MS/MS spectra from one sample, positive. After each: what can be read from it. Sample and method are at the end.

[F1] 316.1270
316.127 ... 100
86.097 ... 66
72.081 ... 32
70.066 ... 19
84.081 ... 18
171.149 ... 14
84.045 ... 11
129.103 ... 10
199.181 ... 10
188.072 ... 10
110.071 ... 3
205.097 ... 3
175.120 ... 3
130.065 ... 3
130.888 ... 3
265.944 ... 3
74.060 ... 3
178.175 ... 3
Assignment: Best ion formula, uncertain: C14H19N3NaO4+. The call may need more than this one scan. tR 1.5 min.
Peak formulas, by exact mass: 316.127 C14H19N3NaO4+ precursor; 205.097 C11H13N2O2+; 188.072 C11H10NO2+; 175.120 C9H16N2Na+; 130.065 C9H8N+; 110.071 C5H8N3+; 86.097 C5H12N+; 84.081 C5H10N+; 84.045 C4H6NO+; 74.060 C3H8NO+; 72.081 C4H10N+; 70.066 C4H8N+
Possible structures for C14H19N3O4 [M+Na]+ (probability): 48% Phe-Gln, NC(=O)CCC(NC(=O)C(N)Cc1ccccc1)C(=O)O; 52% not listed

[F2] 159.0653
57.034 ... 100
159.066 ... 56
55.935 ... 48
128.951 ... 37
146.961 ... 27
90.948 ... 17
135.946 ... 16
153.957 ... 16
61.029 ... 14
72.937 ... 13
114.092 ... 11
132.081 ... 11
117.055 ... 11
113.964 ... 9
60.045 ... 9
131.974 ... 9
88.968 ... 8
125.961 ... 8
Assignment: Best ion formula, uncertain: C7H11O4+. May be an in-source fragment. tR 1.7 min.

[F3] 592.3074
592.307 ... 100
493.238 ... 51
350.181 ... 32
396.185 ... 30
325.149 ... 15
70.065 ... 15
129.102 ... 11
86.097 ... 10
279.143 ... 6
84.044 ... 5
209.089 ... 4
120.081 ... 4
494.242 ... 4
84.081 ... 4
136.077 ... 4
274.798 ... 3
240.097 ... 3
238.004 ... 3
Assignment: Best ion formula, uncertain: C25H43N7NaO8+. tR 2.0 min.
Peak formulas, by exact mass: 592.307 C25H43N7NaO8+ precursor; 493.238 C20H34N6NaO7+ (C5H9NO lost); 325.149 C12H22N4NaO5+; 136.077 C8H10NO+; 120.081 C8H10N+; 86.097 C5H12N+; 84.081 C5H10N+; 84.044 C4H6NO+; 70.065 C4H8N+

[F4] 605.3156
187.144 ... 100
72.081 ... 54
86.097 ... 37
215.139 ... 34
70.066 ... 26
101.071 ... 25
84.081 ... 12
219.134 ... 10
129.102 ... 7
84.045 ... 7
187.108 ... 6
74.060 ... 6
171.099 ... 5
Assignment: Best ion formula, uncertain: C25H45N6O11+. This ion alone may not settle the call. tR 2.0 min.
Peak formulas, by exact mass: 219.134 C9H19N2O4+; 215.139 C10H19N2O3+; 187.144 C9H19N2O2+; 187.108 C8H15N2O3+; 101.071 C4H9N2O+; 86.097 C5H12N+; 84.081 C5H10N+; 84.045 C4H6NO+; 74.060 C3H8NO+; 72.081 C4H10N+; 70.066 C4H8N+

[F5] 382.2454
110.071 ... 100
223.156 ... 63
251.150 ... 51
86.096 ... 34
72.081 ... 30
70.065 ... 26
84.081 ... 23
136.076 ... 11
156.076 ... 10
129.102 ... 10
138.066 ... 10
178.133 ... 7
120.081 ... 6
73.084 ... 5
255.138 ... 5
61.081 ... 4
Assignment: Tentatively CCC(C)C(NC(=O)C(Cc1cnc[nH]1)NC(=O)C(N)CC(C)C)C(=O)O or a related isomer (C18H31N5O4, [M+H]+). Class: Polypeptides. tR 1.6 min.
Peak formulas, by exact mass: 251.150 C12H19N4O2+; 223.156 C11H19N4O+; 178.133 C10H16N3+; 156.076 C6H10N3O2+; 138.066 C6H8N3O+; 136.076 C8H10NO+; 120.081 C8H10N+; 110.071 C5H8N3+; 86.096 C5H12N+; 84.081 C5H10N+; 72.081 C4H10N+; 70.065 C4H8N+

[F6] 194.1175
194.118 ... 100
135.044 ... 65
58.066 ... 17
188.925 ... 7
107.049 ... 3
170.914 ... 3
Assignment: Tentatively (4-carboxyphenyl)methyl-trimethylazanium, C[N+](C)(C)Cc1ccc(C(=O)O)cc1 (C11H16NO2, [M]+). tR 1.6 min.
Peak formulas, by exact mass: 194.118 C11H16NO2+ precursor; 135.044 C8H7O2+ (C3H9N lost); 107.049 C7H7O+ (C4H9NO lost); 58.066 C3H8N+
Possible structures for C11H16NO2 [M]+ (probability): 57% (4-carboxyphenyl)methyl-trimethylazanium, C[N+](C)(C)Cc1ccc(C(=O)O)cc1; 6% (3-carboxyphenyl)methyl-trimethylazanium, C[N+](C)(C)Cc1cccc(C(=O)O)c1; 37% not listed

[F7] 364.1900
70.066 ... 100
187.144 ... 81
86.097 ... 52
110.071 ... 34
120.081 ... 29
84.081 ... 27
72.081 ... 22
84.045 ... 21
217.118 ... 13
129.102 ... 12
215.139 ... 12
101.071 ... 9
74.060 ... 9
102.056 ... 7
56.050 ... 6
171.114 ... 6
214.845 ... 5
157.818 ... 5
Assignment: Tentatively Ile-Met-Thr, CCC(C)C(N)C(=O)NC(CCSC)C(=O)NC(C(=O)O)C(C)O or a related isomer (C15H29N3O5S, [M+H]+). tR 1.9 min.
Peak formulas, by exact mass: 217.118 C9H17N2O4+; 215.139 C10H19N2O3+; 187.144 C9H19N2O2+; 120.081 C8H10N+; 110.071 C5H8N3+; 102.056 C4H8NO2+; 101.071 C4H9N2O+; 86.097 C5H12N+; 84.081 C5H10N+; 84.045 C4H6NO+; 74.060 C3H8NO+; 72.081 C4H10N+; 70.066 C4H8N+; 56.050 C3H6N+

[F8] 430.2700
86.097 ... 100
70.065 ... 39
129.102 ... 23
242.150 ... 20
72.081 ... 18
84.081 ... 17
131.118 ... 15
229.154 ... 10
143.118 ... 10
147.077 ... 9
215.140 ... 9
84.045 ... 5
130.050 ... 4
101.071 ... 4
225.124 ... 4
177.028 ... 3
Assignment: Ranked ion formulas (unconfirmed): C24H36N3O4+, score 0.63. The first would be C24H35N3O4 as [M+H]+. Assuming C24H36N3O4+: main product ions: 242.150 C11H20N3O3+, 229.154 C11H21N2O3+, 215.140 C10H19N2O3+, 147.077 C5H11N2O3+, 143.118 C7H15N2O+, 131.118 C6H15N2O+, 130.050 C5H8NO3+, 101.071 C4H9N2O+, 86.097 C5H12N+, 84.081 C5H10N+, 84.045 C4H6NO+, 72.081 C4H10N+, 70.065 C4H8N+. tR 1.3 min.

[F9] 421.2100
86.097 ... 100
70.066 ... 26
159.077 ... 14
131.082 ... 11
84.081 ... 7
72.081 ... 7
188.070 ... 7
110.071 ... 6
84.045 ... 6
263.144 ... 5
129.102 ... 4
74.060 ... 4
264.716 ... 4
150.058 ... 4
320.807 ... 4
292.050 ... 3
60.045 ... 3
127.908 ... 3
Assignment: Best ion formula, uncertain: C17H33N4O6S+. tR 1.9 min.
Peak formulas, by exact mass: 188.070 C11H10NO2+; 159.077 C6H11N2O3+; 131.082 C5H11N2O2+; 110.071 C5H8N3+; 86.097 C5H12N+; 84.081 C5H10N+; 84.045 C4H6NO+; 74.060 C3H8NO+; 72.081 C4H10N+; 70.066 C4H8N+

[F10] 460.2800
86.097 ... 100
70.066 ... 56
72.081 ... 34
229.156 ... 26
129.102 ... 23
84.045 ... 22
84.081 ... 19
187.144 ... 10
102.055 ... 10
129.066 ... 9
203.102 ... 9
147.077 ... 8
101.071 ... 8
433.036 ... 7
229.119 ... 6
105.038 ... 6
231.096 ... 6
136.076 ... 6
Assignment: Ranked ion formulas (unconfirmed): C25H38N3O5+, score 0.41. Fragments with one fitting formula: 147.077 C5H11N2O3+, 136.076 C8H10NO+, 129.066 C5H9N2O2+, 102.055 C4H8NO2+, 101.071 C4H9N2O+, 86.097 C5H12N+, 84.081 C5H10N+, 84.045 C4H6NO+, 72.081 C4H10N+, 70.066 C4H8N+. Often a marker: 86.097 (leucine or isoleucine immonium), 84.081 (lysine or pipecolate immonium), 84.045 (glutamate or glutamine fragment); isomers are possible. tR 1.4 min.

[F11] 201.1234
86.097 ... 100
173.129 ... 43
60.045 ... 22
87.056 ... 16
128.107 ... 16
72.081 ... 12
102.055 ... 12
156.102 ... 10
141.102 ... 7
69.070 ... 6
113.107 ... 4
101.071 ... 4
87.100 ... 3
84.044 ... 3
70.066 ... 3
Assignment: C9H17N2O3+; most likely C9H16N2O3 as [M+H]+. No structure assigned. Class: Carboxylic acids and derivatives. tR 1.4 min.
Peak formulas, by exact mass: 173.129 C8H17N2O2+ (CO lost); 156.102 C8H14NO2+ (CH3NO lost); 141.102 C7H13N2O+ (C2H4O2 lost); 128.107 C7H14NO+ (C2H3NO2 lost); 102.055 C4H8NO2+ (C5H9NO lost); 87.056 C3H7N2O+; 86.097 C5H12N+; 72.081 C4H10N+; 69.070 C5H9+; 60.045 C2H6NO+
Possible structures for C9H16N2O3 [M+H]+ (probability): 29% Cyclo-(Ile-Ser), CCC(C)C1NC(=O)C(CO)NC1=O; 19% CC(C)CC1N=C(O)C(CO)N=C1O; 52% not listed

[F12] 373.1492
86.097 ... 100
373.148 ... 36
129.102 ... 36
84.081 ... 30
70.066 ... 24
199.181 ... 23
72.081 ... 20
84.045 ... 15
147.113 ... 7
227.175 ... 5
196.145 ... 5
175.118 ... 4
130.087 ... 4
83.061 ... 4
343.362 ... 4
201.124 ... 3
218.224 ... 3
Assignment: Fragments with one fitting formula: 147.113 C6H15N2O2+, 86.097 C5H12N+, 84.081 C5H10N+, 84.045 C4H6NO+, 72.081 C4H10N+, 70.066 C4H8N+. Often a marker: 86.097 (leucine or isoleucine immonium), 84.081 (lysine or pipecolate immonium), 70.066 (proline immonium); isomers are possible. tR 1.5 min.

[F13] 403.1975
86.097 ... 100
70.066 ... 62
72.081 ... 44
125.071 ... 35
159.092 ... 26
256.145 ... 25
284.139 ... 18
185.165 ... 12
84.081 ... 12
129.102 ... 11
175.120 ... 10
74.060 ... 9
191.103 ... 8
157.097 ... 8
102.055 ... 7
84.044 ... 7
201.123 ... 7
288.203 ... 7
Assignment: [M+H]+ of C20H26N4O5; probably CC(O)C(NC(=O)C(Cc1c[nH]c2ccccc12)NC(=O)C1CCCN1)C(=O)O or a near isomer. Class: Carboxylic acids and derivatives. tR 1.5 min.
Peak formulas, by exact mass: 284.139 C16H18N3O2+; 256.145 C15H18N3O+; 201.123 C9H17N2O3+; 191.103 C7H15N2O4+; 185.165 C10H21N2O+; 175.120 C6H15N4O2+; 159.092 C10H11N2+; 157.097 C7H13N2O2+; 125.071 C6H9N2O+; 102.055 C4H8NO2+; 86.097 C5H12N+; 84.081 C5H10N+; 84.044 C4H6NO+; 74.060 C3H8NO+; 72.081 C4H10N+; 70.066 C4H8N+
Possible structures for C20H26N4O5 [M+H]+ (probability): 73% CC(O)C(NC(=O)C(Cc1c[nH]c2ccccc12)NC(=O)C1CCCN1)C(=O)O; 27% not listed

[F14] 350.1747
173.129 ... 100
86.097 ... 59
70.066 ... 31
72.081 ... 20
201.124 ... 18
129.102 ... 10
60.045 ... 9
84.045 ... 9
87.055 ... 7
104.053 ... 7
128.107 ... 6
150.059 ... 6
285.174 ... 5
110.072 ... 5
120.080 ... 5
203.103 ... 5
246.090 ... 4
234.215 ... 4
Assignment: C14H28N3O5S+; most likely C14H27N3O5S as [M+H]+. No structure assigned. Class: Carboxylic acids and derivatives. tR 1.5 min.
Peak formulas, by exact mass: 203.103 C8H15N2O4+; 201.124 C9H17N2O3+; 173.129 C8H17N2O2+; 150.059 C5H12NO2S+; 128.107 C7H14NO+; 120.080 C8H10N+; 110.072 C5H8N3+; 104.053 C4H10NS+; 87.055 C3H7N2O+; 86.097 C5H12N+; 84.045 C4H6NO+; 72.081 C4H10N+; 70.066 C4H8N+; 60.045 C2H6NO+
Possible structures for C14H27N3O5S [M+H]+ (probability): 30% Ser-Ile-Met, CCC(C)C(NC(=O)C(N)CO)C(=O)NC(CCSC)C(=O)O; 16% Ser-Leu-Met, CSCCC(NC(=O)C(CC(C)C)NC(=O)C(N)CO)C(=O)O; 54% not listed

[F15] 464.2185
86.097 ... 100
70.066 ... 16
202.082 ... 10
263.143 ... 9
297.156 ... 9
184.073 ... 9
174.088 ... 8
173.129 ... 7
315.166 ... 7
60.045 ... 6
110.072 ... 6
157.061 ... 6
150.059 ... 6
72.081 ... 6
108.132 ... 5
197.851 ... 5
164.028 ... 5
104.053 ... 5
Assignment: C18H34N5O7S+; most likely C18H33N5O7S as [M+H]+. No structure assigned. This scan alone may not settle the call. tR 1.7 min.
Peak formulas, by exact mass: 315.166 C13H23N4O5+; 297.156 C13H21N4O4+; 263.143 C11H23N2O3S+; 202.082 C7H12N3O4+; 184.073 C7H10N3O3+; 174.088 C6H12N3O3+; 173.129 C8H17N2O2+; 164.028 C7H6N3S+; 157.061 C6H9N2O3+; 150.059 C5H12NO2S+; 110.072 C5H8N3+; 104.053 C4H10NS+; 86.097 C5H12N+; 72.081 C4H10N+; 70.066 C4H8N+; 60.045 C2H6NO+
Possible structures for C18H33N5O7S [M+H]+ (probability): 7% CCC(C)C(NC(=O)C(CO)NC(=O)C(N)CC(N)=O)C(=O)NC(CCSC)C(=O)O (in silico); 4% CSCCC(NC(=O)C(CC(C)C)NC(=O)C(CO)NC(=O)C(N)CC(N)=O)C(=O)O (in silico); 89% not listed

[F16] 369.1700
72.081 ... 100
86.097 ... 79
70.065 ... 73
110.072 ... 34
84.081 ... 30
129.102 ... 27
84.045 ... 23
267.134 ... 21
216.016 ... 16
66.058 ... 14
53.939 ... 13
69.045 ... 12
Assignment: Ranked ion formulas (unconfirmed): C15H25N6O3S+, score 0.15. Fragments with one fitting formula: 110.072 C5H8N3+, 86.097 C5H12N+, 84.081 C5H10N+, 84.045 C4H6NO+, 72.081 C4H10N+, 70.065 C4H8N+, 69.045 C3H5N2+. Often a marker: 110.072 (histidine immonium), 86.097 (leucine or isoleucine immonium), 84.081 (lysine or pipecolate immonium); isomers are possible. tR 1.6 min.

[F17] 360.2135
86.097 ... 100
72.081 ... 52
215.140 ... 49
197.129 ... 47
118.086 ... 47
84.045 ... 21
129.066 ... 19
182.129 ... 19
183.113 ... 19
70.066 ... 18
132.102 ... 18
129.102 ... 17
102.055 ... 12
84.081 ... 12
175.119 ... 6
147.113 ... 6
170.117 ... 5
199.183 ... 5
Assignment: Tentatively Glu-Ile-Val, CCC(C)C(NC(=O)C(N)CCC(=O)O)C(=O)NC(C(=O)O)C(C)C or a related isomer (C16H29N3O6, [M+H]+). Class: Polypeptides. tR 1.4 min.
Peak formulas, by exact mass: 215.140 C10H19N2O3+; 197.129 C10H17N2O2+; 183.113 C9H15N2O2+; 182.129 C9H16N3O+; 170.117 C9H16NO2+; 147.113 C6H15N2O2+; 132.102 C6H14NO2+; 129.066 C5H9N2O2+; 118.086 C5H12NO2+; 102.055 C4H8NO2+; 86.097 C5H12N+; 84.081 C5H10N+; 84.045 C4H6NO+; 72.081 C4H10N+; 70.066 C4H8N+
Possible structures for C16H29N3O6 [M+H]+ (probability): 34% Glu-Ile-Val, CCC(C)C(NC(=O)C(N)CCC(=O)O)C(=O)NC(C(=O)O)C(C)C; 9% Glu-Leu-Val, CC(C)CC(NC(=O)C(N)CCC(=O)O)C(=O)NC(C(=O)O)C(C)C; 57% not listed

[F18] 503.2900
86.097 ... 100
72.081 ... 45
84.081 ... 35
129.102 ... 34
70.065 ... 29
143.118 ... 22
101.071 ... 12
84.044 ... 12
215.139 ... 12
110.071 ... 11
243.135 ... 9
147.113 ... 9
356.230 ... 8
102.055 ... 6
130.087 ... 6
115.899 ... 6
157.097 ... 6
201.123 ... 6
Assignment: Ranked ion formulas (unconfirmed): C31H39N2O4+, score 0.39; C23H43N4O6S+, score 0.23. Fragments with one fitting formula: 147.113 C6H15N2O2+, 143.118 C7H15N2O+, 130.087 C6H12NO2+, 110.071 C5H8N3+, 102.055 C4H8NO2+, 101.071 C4H9N2O+, 86.097 C5H12N+, 84.081 C5H10N+, 84.044 C4H6NO+, 72.081 C4H10N+, 70.065 C4H8N+. Often a marker: 86.097 (leucine or isoleucine immonium), 84.081 (lysine or pipecolate immonium), 70.065 (proline immonium); isomers are possible. tR 1.9 min.

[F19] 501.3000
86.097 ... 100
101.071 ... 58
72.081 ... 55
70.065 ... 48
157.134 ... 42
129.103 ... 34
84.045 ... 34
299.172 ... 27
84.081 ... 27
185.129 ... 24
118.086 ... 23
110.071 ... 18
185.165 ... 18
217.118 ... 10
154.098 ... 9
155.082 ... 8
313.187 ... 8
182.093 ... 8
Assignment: Fragments with one fitting formula: 157.134 C8H17N2O+, 155.082 C7H11N2O2+, 154.098 C7H12N3O+, 118.086 C5H12NO2+, 110.071 C5H8N3+, 101.071 C4H9N2O+, 86.097 C5H12N+, 84.081 C5H10N+, 84.045 C4H6NO+, 72.081 C4H10N+, 70.065 C4H8N+. Often a marker: 110.071 (histidine immonium), 86.097 (leucine or isoleucine immonium), 84.081 (lysine or pipecolate immonium); isomers are possible. tR 2.0 min.

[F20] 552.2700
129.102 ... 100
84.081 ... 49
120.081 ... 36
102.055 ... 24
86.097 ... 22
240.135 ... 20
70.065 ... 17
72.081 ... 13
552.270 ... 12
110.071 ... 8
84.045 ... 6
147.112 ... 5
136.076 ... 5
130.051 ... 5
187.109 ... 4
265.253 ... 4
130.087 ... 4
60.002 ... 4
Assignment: Ranked ion formulas (unconfirmed): C30H38N3O7+, score 0.29. Fragments with one fitting formula: 147.112 C6H15N2O2+, 120.081 C8H10N+, 110.071 C5H8N3+, 102.055 C4H8NO2+, 86.097 C5H12N+, 84.081 C5H10N+, 84.045 C4H6NO+, 72.081 C4H10N+, 70.065 C4H8N+. Often a marker: 120.081 (phenylalanine immonium), 86.097 (leucine or isoleucine immonium), 84.081 (lysine or pipecolate immonium); isomers are possible. tR 2.0 min.

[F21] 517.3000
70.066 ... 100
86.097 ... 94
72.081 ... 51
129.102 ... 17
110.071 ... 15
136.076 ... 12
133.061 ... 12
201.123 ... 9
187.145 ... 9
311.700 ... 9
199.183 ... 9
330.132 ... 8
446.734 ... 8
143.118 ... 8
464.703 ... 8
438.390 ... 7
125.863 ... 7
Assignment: Best ion formula, uncertain: C22H41N6O8+. tR 1.8 min.
Peak formulas, by exact mass: 201.123 C9H17N2O3+; 187.145 C9H19N2O2+; 143.118 C7H15N2O+; 136.076 C8H10NO+; 133.061 C4H9N2O3+; 110.071 C5H8N3+; 86.097 C5H12N+; 72.081 C4H10N+; 70.066 C4H8N+

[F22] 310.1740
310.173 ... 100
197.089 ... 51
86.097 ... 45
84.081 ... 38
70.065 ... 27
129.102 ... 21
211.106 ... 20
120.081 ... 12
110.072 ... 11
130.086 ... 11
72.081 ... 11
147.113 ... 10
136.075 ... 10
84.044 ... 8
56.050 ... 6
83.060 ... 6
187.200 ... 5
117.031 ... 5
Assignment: C13H25N3NaO4+; most likely C13H25N3O4 as [M+Na]+. No structure assigned. tR 1.9 min.
Peak formulas, by exact mass: 310.173 C13H25N3NaO4+ precursor; 211.106 C8H16N2NaO3+ (C5H9NO lost); 197.089 C7H14N2NaO3+; 147.113 C6H15N2O2+; 136.075 C8H10NO+; 130.086 C6H12NO2+; 120.081 C8H10N+; 117.031 C6H6NaO+; 110.072 C5H8N3+; 86.097 C5H12N+; 84.081 C5H10N+; 84.044 C4H6NO+; 83.060 C4H7N2+; 72.081 C4H10N+; 70.065 C4H8N+; 56.050 C3H6N+
Possible structures for C13H25N3O4 [M+Na]+ (probability): 13% Ile-Gly-Val, CCC(C)C(N)C(=O)NCC(=O)NC(C(=O)O)C(C)C; 87% not listed

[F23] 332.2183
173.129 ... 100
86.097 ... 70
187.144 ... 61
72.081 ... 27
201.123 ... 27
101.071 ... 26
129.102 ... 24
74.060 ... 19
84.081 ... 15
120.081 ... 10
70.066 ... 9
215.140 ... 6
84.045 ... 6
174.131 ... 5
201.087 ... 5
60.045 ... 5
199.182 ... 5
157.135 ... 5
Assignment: C15H30N3O5+; most likely C15H29N3O5 as [M+H]+. No structure assigned. tR 1.7 min.
Peak formulas, by exact mass: 215.140 C10H19N2O3+; 201.123 C9H17N2O3+; 201.087 C8H13N2O4+; 187.144 C9H19N2O2+; 173.129 C8H17N2O2+; 120.081 C8H10N+; 101.071 C4H9N2O+; 86.097 C5H12N+; 84.081 C5H10N+; 84.045 C4H6NO+; 74.060 C3H8NO+; 72.081 C4H10N+; 70.066 C4H8N+; 60.045 C2H6NO+
Possible structures for C15H29N3O5 [M+H]+ (probability): 20% Thr-Val-Leu, CC(C)CC(NC(=O)C(NC(=O)C(N)C(C)O)C(C)C)C(=O)O; 14% Thr-Val-Ile, CCC(C)C(NC(=O)C(NC(=O)C(N)C(C)O)C(C)C)C(=O)O; 66% not listed

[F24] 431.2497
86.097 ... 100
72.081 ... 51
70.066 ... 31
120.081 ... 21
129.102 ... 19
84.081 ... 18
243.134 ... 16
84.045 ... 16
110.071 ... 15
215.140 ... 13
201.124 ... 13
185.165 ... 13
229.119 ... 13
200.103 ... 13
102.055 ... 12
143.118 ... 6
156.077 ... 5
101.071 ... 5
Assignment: Tentatively CCC(C)C(N)C(=O)NC(C)C(=O)NC(C(=O)NC(CCC(=O)O)C(=O)O)C(C)C or a related isomer (C19H34N4O7, [M+H]+). tR 2.0 min.
Peak formulas, by exact mass: 243.134 C11H19N2O4+; 229.119 C10H17N2O4+; 215.140 C10H19N2O3+; 201.124 C9H17N2O3+; 200.103 C8H14N3O3+; 185.165 C10H21N2O+; 156.077 C6H10N3O2+; 143.118 C7H15N2O+; 120.081 C8H10N+; 110.071 C5H8N3+; 102.055 C4H8NO2+; 101.071 C4H9N2O+; 86.097 C5H12N+; 84.081 C5H10N+; 84.045 C4H6NO+; 72.081 C4H10N+; 70.066 C4H8N+

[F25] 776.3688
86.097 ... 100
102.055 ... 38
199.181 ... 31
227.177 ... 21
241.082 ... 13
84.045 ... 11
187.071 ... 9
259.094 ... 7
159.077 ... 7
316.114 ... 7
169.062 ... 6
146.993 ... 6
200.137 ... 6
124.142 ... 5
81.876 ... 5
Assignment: Fragments with one fitting formula: 159.077 C6H11N2O3+, 102.055 C4H8NO2+, 86.097 C5H12N+, 84.045 C4H6NO+. Often a marker: 86.097 (leucine or isoleucine immonium); isomers are possible. tR 1.9 min.

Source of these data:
Source: Mus musculus
Mass spectrometer: Q Exactive
Material: ileum
Method: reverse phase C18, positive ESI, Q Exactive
Extract: methanol-water (1:1)
Data set: ABX 3D Mouse Plates 1-16
